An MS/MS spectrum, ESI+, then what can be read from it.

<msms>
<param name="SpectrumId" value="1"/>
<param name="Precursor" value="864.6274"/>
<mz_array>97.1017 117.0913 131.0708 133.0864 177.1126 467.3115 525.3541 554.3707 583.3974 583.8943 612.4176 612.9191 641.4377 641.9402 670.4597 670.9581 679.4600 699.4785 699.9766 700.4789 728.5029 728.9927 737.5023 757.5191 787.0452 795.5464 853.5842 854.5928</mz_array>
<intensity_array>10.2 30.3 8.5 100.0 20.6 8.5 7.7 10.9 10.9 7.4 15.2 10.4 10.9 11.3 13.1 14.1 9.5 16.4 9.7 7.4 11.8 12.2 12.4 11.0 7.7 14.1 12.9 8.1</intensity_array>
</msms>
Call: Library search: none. Formula: undetermined. By mass alone: 133.0864 C6H13O3+, 131.0708 C6H11O3+, 117.0913 C6H13O2+, 97.1017 C7H13+. tR 7.2 min. Energy setting: 30.

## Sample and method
Acquired on: Thermo Orbitrap Exploris 120
This injection: material: sterilized milk culture; treatment: thermophilic isolate inoculated, 55 C for 48 hours; group: thermophile; method: positive ion mode; strain: isolate FR1; chromatography: Reversed phase; ACQUITY UPLC HSS T3 (150 x 2.1mm,1.8um)
Project: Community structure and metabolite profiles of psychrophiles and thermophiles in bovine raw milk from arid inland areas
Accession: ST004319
